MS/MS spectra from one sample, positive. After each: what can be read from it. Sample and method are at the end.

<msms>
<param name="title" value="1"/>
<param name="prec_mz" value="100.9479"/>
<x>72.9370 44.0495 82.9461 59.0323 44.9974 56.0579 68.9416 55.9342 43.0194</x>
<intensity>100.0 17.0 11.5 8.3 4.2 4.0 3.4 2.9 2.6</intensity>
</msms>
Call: Likely inorganic or metal-containing ion.

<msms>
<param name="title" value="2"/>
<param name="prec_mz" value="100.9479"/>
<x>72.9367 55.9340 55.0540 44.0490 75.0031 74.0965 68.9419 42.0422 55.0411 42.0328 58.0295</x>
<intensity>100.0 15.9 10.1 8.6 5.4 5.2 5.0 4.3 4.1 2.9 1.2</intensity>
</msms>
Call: Likely inorganic or metal-containing ion.

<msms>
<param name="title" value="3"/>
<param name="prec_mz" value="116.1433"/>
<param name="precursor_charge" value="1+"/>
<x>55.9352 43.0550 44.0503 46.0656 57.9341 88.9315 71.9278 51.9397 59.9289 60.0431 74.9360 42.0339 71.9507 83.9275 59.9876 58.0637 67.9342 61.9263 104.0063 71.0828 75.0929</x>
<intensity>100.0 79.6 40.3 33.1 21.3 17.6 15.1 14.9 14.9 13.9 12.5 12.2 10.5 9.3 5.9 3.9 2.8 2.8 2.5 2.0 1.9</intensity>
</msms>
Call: Likely formula C7H17N ([M+H]+, ion C7H18N+). Some main peaks are unassigned, so the spectrum may be mixed.

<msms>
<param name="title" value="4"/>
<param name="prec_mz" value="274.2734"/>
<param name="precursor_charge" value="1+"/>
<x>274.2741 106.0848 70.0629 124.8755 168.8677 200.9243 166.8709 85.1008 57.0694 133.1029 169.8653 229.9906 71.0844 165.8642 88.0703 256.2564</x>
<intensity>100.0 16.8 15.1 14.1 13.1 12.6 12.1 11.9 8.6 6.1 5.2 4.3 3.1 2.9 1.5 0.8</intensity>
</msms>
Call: Best ion formula, uncertain: C16H36NO2+.

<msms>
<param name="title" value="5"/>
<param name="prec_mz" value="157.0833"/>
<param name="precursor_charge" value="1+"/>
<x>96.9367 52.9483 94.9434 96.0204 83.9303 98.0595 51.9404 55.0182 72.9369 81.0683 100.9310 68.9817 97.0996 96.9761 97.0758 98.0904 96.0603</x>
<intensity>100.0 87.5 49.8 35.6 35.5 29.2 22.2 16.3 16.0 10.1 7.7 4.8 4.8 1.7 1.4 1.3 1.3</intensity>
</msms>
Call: Likely inorganic or metal-containing ion.

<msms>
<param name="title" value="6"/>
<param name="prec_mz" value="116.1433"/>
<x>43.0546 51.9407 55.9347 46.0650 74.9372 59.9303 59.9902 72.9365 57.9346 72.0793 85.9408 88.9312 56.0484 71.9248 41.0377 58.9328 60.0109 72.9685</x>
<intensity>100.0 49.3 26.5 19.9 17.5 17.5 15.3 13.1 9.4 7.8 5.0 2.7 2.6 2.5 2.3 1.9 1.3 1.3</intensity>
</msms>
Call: Likely formula C7H17N ([M+H]+, ion C7H18N+). Some main peaks are unassigned, so the spectrum may be mixed.

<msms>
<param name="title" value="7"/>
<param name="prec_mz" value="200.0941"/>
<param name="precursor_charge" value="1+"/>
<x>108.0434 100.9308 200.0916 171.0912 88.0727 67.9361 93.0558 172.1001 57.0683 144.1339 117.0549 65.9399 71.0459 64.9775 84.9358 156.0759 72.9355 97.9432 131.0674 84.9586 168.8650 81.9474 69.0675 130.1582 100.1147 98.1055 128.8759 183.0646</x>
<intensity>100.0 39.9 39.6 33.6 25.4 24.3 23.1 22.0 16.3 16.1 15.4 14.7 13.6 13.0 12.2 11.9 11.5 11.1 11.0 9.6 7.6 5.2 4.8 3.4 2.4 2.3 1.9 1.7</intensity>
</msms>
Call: Small ions: 171.0912 C11H11N2+.

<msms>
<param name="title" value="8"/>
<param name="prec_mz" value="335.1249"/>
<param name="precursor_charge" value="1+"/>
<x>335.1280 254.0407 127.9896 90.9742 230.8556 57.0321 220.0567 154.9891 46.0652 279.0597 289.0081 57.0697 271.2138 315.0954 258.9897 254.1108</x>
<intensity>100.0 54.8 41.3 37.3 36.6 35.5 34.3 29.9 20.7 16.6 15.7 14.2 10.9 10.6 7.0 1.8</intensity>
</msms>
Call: Small ions: 57.0697 C4H9+, 46.0652 C2H8N+.

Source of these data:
Species: Homo sapiens
Acquired on: 6545 Q-TOF LC/MS
Study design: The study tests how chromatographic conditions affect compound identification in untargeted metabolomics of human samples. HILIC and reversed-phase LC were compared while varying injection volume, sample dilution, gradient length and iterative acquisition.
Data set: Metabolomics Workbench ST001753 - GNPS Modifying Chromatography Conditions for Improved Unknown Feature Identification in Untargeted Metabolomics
